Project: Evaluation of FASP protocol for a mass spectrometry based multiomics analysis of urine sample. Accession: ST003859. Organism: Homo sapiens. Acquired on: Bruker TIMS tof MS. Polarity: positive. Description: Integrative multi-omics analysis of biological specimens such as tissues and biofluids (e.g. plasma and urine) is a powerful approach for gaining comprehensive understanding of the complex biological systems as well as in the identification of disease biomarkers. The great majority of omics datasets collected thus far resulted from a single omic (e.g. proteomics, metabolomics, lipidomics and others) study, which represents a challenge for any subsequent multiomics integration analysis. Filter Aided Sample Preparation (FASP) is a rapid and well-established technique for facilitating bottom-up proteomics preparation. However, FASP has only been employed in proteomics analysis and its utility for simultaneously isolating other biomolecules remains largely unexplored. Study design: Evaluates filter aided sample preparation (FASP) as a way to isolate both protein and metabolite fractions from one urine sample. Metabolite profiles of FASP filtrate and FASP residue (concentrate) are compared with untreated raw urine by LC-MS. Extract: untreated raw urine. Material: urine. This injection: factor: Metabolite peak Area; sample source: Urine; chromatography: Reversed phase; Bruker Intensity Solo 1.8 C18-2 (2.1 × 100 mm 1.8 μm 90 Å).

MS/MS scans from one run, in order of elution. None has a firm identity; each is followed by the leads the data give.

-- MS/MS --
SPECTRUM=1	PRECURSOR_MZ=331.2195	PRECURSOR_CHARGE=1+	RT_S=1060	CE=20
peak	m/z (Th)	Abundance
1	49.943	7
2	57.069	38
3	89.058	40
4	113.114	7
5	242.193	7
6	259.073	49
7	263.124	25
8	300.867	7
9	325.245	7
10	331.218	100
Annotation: Low-mass fragments fit 89.058 C4H9O2+, 57.069 C4H9+. Often a marker: 89.058 (polyethylene glycol unit); isomers are possible. Formula: undetermined. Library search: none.

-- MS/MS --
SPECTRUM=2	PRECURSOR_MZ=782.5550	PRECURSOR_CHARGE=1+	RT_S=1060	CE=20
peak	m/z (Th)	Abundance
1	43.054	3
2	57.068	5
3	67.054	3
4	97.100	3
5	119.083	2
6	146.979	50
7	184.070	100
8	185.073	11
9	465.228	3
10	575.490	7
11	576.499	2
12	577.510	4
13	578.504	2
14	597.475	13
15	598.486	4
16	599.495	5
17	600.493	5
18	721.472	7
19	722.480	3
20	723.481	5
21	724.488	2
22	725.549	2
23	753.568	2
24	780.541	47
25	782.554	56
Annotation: Tentative composition C42H80NNaO8P+. What was isolated is the M+2 isotope of that ion. Estimated probability 0.77.

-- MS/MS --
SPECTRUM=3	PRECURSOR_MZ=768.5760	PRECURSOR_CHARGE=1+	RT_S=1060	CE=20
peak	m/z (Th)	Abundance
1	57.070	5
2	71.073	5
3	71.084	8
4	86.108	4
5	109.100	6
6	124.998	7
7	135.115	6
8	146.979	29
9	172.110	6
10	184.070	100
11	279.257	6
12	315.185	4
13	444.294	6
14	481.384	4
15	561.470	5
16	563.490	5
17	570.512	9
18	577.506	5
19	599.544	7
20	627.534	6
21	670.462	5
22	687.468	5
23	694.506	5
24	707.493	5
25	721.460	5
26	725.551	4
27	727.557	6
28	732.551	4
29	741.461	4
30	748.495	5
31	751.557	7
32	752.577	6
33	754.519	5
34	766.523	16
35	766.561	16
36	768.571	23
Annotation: Tentatively the lipid PC O-36:4 (C44H82NO7P, [M+H]+). This scan alone may not settle the call. Estimated probability 0.69. The spectrum may be mixed.
Peak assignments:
- 57.070 = C4H9+
- 71.084 = C5H11+
- 109.100 = C8H13+
- 124.998 = C2H6O4P+
- 135.115 = C10H15+
- 172.110 = C12H14N+
- 184.070 = C5H15NO4P+
- 627.534 = C41H71O4+
- 694.506 = C40H73NO6P+ loss of C4H10O
- 725.551 = C42H78O7P+ loss of C2H5N
- 727.557 = C42H80O7P+ loss of C2H3N
- 751.557 = C44H80O7P+ loss of NH3

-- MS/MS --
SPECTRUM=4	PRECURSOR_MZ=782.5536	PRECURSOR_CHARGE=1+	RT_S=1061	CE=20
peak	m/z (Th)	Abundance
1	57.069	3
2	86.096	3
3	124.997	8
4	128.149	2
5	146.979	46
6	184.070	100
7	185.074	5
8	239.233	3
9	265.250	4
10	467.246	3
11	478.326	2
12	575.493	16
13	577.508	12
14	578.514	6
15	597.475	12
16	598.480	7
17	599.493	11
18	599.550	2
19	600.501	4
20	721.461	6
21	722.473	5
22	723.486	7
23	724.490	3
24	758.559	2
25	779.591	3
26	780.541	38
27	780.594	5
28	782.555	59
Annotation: Tentative composition C42H80NNaO8P+. Likely class: Glycerophospholipids. What was isolated is the M+2 isotope of that ion. Estimated probability 0.85.

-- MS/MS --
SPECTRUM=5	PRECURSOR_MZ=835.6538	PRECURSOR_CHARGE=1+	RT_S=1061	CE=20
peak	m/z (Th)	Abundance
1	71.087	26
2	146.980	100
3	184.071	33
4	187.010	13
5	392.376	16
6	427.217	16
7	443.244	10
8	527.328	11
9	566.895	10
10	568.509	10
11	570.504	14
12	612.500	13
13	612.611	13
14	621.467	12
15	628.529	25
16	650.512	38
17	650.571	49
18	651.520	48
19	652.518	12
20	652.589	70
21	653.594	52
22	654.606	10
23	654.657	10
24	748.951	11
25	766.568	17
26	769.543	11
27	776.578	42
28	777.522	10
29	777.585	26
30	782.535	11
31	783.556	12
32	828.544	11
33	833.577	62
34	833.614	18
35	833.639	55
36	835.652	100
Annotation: Tentatively the lipid SM 42:2;O2 (C47H93N2O6P, [M+Na]+). This ion alone may not settle the call. Estimated probability 0.68.
Peak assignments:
- 621.467 = C34H67N2NaO4P+
- 777.585 = C43H83N2NaO6P+ loss of C4H10

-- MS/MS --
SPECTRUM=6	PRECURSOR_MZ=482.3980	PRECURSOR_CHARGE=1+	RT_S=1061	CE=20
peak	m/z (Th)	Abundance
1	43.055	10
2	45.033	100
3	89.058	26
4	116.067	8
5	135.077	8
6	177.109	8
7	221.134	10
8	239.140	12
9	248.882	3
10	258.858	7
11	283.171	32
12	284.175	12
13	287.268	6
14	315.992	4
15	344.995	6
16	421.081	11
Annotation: Low-mass fragments fit 89.058 C4H9O2+, 45.033 C2H5O+, 43.055 C3H7+. Often a marker: 89.058 (polyethylene glycol unit); isomers are possible. Formula: undetermined. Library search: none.

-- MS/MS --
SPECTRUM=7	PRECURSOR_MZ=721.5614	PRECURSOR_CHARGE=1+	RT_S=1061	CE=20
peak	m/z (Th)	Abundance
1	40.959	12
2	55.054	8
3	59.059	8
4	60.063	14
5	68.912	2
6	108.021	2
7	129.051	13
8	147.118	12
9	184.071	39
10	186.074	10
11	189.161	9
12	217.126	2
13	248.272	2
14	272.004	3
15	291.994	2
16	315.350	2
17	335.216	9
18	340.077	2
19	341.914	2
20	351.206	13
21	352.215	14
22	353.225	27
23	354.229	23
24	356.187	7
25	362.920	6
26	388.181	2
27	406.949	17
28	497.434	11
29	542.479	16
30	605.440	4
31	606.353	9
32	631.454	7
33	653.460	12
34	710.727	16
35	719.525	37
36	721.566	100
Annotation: Low-mass fragments fit 59.059 C2H7N2+, 55.054 C4H7+. Formula: undetermined. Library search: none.

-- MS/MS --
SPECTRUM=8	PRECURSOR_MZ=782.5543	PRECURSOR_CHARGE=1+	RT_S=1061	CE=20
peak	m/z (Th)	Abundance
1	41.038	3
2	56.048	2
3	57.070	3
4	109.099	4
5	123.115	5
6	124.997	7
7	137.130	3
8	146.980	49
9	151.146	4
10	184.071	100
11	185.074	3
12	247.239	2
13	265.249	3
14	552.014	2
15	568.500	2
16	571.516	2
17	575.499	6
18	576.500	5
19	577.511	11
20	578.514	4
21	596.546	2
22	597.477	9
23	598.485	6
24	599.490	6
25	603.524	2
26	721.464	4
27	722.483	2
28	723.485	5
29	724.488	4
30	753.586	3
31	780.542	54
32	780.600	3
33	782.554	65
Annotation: Tentative composition C42H80NNaO8P+. What was isolated is the M+2 isotope of that ion. Estimated probability 0.79.
